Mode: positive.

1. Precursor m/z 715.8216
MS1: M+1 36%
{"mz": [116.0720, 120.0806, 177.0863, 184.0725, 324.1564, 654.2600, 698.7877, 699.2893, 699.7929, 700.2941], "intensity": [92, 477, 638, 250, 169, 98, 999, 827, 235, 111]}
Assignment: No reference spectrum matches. No confident formula. By mass alone: 120.0806 C8H10N+, 116.0720 C5H10NO2+. RT = 551 s Collision energy 20.

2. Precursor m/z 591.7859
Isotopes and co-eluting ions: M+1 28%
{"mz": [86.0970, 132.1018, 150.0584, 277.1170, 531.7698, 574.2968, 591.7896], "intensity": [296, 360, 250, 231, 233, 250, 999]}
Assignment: Likely multiply charged ion. This ion alone may not settle the call. (p = 0.90). RT = 557 s Collision energy 20.

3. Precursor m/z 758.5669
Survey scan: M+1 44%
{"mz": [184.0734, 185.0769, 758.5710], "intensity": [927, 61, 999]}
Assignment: Likely the lipid PC 34:2 (C42H80NO8P, [M+H]+). This scan alone may not settle the call. (p = 0.90). RT = 567 s Collision energy 20.
Peaks:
  184.0734 C5H15NO4P+
  758.5710 C42H81NO8P+ (precursor)

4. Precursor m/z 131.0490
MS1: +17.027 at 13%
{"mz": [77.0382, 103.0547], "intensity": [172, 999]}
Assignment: Composition C9H7O+; not identified further. (p = 1.00). RT = 540 s Collision energy 20.
Peaks:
  77.0382 C6H5+ (loss of C3H2O)
  103.0547 C8H7+ (loss of CO)
Candidates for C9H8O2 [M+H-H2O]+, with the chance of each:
  Cinnamic acid, O=C(O)C=Cc1ccccc1 (0.30)
  other (0.70)

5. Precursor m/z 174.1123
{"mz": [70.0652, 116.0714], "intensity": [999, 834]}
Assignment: C8H16NO3+; most likely C8H15NO3 as [M+H]+. No structure assigned. (p = 0.87). RT = 546 s Collision energy 20.
Peaks:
  70.0652 C4H8N+
  116.0714 C5H10NO2+ (loss of C3H6O)

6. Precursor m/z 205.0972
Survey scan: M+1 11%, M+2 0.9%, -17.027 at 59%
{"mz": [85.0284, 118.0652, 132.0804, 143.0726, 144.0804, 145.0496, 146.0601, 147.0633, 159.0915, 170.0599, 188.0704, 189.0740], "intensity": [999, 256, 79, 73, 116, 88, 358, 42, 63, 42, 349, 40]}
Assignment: Likely Tryptophan, NC(Cc1c[nH]c2ccccc12)C(=O)O (C11H12N2O2, [M+H]+). Likely class: Indoles and derivatives. (p = 0.82). RT = 573 s Collision energy 20.
Peaks:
  85.0284 C4H5O2+
  118.0652 C8H8N+ (loss of C3H5NO2)
  132.0804 C9H10N+ (loss of C2H3NO2)
  144.0804 C10H10N+ (loss of CH3NO2)
  146.0601 C9H8NO+ (loss of C2H5NO)
  159.0915 C10H11N2+ tryptophan immonium
  170.0599 C11H8NO+ (loss of H2O + NH3)
  188.0704 C11H10NO2+ (loss of NH3)
Candidates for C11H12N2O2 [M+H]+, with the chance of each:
  Tryptophan, NC(Cc1c[nH]c2ccccc12)C(=O)O (0.82)
  other (0.18)

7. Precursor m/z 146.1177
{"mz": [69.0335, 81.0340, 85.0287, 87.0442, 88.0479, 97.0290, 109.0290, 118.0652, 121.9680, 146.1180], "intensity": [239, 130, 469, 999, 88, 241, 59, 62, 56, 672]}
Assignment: Tentatively Acetylcholine, CC(=O)OCC[N+](C)(C)C (C7H16NO2, [M]+). (p = 0.68) The spectrum may be mixed. RT = 575 s Collision energy 20.
Peaks:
  69.0335 C4H5O+ (loss of C3H11NO)
  87.0442 C4H7O2+ (loss of C3H9N)
  146.1180 C7H16NO2+ (precursor)
Candidates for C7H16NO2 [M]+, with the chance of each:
  Acetylcholine, CC(=O)OCC[N+](C)(C)C (0.68)
  Deoxycarnitine, C[N+](C)(C)CCCC(=O)O (0.08)
  2-formyloxypropyl(trimethyl)azanium, CC(C[N+](C)(C)C)OC=O (0.05)
  3-formyloxypropyl(trimethyl)azanium, C[N+](C)(C)CCCOC=O (0.03)
  other (0.16)

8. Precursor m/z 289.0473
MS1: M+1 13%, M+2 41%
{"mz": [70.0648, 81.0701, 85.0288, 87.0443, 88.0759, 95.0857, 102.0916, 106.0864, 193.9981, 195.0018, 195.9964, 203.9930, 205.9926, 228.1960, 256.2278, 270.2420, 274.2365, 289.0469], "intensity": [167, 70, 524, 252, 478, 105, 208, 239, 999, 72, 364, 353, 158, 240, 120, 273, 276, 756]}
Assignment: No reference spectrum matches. No confident formula. By mass alone: 95.0857 C7H11+, 88.0759 C4H10NO+, 87.0443 C4H7O2+, 85.0288 C4H5O2+, 81.0701 C6H9+, 70.0648 C4H8N+. RT = 575 s Collision energy 20.

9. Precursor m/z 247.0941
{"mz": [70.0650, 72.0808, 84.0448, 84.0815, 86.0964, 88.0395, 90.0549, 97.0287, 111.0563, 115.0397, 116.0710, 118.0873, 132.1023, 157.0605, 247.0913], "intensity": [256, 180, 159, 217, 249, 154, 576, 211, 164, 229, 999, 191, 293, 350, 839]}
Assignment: Tentatively 5,6-Dihydrouridine, O=C1CCN(C2OC(CO)C(O)C2O)C(=O)N1 (C9H14N2O6, [M+H]+). This scan alone may not settle the call. (p = 0.64). RT = 565 s Collision energy 20.
Peaks:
  70.0650 C4H8N+
  72.0808 C4H10N+
  84.0448 C4H6NO+
  84.0815 C5H10N+
  86.0964 C5H12N+
  88.0395 C3H6NO2+
  90.0549 C3H8NO2+
  97.0287 C5H5O2+
  111.0563 C5H7N2O+
  115.0397 C5H7O3+
  116.0710 C5H10NO2+
  118.0873 C5H12NO2+
  132.1023 C6H14NO2+
  157.0605 C6H9N2O3+ (loss of C3H6O3)
  247.0913 C9H15N2O6+ (precursor)
Candidates, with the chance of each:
  5,6-Dihydrouridine, O=C1CCN(C2OC(CO)C(O)C2O)C(=O)N1 as [M+H]+ (0.64)
  CC(NC(=O)NC1OC(CO)C(O)C1O)C(=O)O as [M+H-H2O]+ (0.16)
  other (0.20)

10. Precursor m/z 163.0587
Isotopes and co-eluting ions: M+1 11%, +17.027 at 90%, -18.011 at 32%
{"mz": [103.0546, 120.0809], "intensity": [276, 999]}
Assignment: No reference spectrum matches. No confident formula. By mass alone: 103.0546 C8H7+. RT = 550 s Collision energy 20.

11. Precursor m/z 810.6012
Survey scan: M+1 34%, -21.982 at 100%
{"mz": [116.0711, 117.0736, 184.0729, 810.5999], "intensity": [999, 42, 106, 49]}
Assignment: Likely the lipid PC 38:4 (C46H84NO8P, [M+H]+). This scan alone may not settle the call. (p = 0.82). RT = 546 s Collision energy 20.
Peaks:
  116.0711 C5H10NO2+
  184.0729 C5H15NO4P+
  810.5999 C46H85NO8P+ (precursor)

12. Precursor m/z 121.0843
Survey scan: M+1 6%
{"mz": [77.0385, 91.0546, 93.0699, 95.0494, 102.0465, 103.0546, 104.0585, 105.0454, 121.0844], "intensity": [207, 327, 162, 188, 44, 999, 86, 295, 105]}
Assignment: Composition C8H10N+; not identified further. The selected precursor is its M+1 isotope peak. (p = 0.95). RT = 540 s Collision energy 20.

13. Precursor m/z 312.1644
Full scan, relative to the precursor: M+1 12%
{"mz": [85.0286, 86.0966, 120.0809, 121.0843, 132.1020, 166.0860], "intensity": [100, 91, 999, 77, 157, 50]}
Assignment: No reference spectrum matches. Tentative formulas, best first: C12H26NO8+, score 0.78; C16H26NO3S+, score 0.16. If C12H26NO8+: peaks explained: 166.0860 C9H12NO2+, 85.0286 C4H5O2+. Losses from the precursor: C6H12O6 to 132.1020. RT = 572 s Collision energy 20.

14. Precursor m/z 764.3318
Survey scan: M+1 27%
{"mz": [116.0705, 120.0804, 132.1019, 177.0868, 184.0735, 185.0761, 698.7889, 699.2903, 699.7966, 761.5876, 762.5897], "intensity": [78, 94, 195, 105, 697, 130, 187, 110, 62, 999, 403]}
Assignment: Likely multiply charged ion. This ion alone may not settle the call. (p = 0.90). RT = 556 s Collision energy 20.

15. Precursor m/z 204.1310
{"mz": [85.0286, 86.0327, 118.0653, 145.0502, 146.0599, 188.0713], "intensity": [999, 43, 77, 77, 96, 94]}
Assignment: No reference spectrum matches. No confident formula. RT = 577 s Collision energy 20.

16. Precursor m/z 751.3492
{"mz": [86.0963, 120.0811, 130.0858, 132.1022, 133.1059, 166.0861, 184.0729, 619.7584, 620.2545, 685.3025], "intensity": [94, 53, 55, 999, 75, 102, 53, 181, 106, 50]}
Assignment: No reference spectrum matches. No confident formula. By mass alone: 120.0811 C8H10N+, 86.0963 C5H12N+. The spectrum may be mixed. RT = 560 s Collision energy 20.

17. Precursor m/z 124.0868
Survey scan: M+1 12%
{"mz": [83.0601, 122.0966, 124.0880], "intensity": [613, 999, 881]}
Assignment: Ion formula probably C6H10N3+. RT = 580 s Collision energy 20.

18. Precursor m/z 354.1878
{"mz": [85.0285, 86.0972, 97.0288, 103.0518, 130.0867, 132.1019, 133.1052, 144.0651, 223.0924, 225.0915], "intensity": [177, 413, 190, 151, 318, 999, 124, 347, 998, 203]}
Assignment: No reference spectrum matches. Tentative formulas, best first: C13H28N3O8+, score 0.17; C14H32N3O3S2+, score 0.10. By mass alone: 86.0972 C5H12N+, 85.0285 C4H5O2+. RT = 564 s Collision energy 20.

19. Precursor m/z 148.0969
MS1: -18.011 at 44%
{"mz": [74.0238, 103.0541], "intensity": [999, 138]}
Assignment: Composition C6H14NO3+; not identified further. (p = 1.00). RT = 549 s Collision energy 20.
Peaks:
  74.0238 C2H4NO2+ (loss of C4H10O)

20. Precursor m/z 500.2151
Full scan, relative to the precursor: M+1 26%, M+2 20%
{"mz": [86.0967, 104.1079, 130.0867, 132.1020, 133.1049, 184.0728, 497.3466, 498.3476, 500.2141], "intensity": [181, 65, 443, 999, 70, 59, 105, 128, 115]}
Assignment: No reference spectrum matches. No confident formula. By mass alone: 104.1079 C5H14NO+, 86.0967 C5H12N+. RT = 559 s Collision energy 20.

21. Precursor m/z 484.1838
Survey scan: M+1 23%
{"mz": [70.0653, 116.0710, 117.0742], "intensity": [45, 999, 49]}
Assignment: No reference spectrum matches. Tentative formulas, best first: C19H34NO11S+, score 0.35. By mass alone: 116.0710 C5H10NO2+. RT = 553 s Collision energy 20.

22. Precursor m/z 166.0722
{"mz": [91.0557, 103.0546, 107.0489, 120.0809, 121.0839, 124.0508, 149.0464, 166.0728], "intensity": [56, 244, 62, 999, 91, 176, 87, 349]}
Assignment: Ion formula probably C6H8N5O+. This scan alone may not settle the call. Some main peaks are unassigned, so the spectrum may be mixed. RT = 566 s Collision energy 20.

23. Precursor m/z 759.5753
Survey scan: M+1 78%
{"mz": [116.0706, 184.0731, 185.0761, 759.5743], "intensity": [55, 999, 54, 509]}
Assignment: Likely the lipid PC 34:2 (C42H80NO8P, [M+H]+). The selected precursor is its M+1 isotope peak. (p = 0.89). RT = 552 s Collision energy 20.

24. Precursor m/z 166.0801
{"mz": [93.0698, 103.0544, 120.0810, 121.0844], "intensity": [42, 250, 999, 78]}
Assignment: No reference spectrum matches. No confident formula. RT = 548 s Collision energy 20.

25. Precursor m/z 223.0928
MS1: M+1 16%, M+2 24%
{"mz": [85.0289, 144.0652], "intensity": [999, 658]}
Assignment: Tentatively NC(=O)NC1OC(CO)C(O)C(O)C1O (C7H14N2O6, [M+H]+). Likely class: Organooxygen compounds. This scan alone may not settle the call. (p = 0.60). RT = 564 s Collision energy 20.
Peaks:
  85.0289 C4H5O2+
  144.0652 C6H10NO3+ (loss of CH5NO3)
Candidates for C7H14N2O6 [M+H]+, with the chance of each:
  NC(=O)NC1OC(CO)C(O)C(O)C1O (0.60)
  other (0.40)

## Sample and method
Organism: Homo sapiens
Acquired on: Bruker Impact II QqTOF
Material: serum
Method: HILIC; SeQuant ZIC-pHILIC Column; Bruker Impact II QqTOF
Clinical group: decompensated NAFLD-related cirrhosis
This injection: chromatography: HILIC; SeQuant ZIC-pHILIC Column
Title: Cirrhosis-related metabolomics study
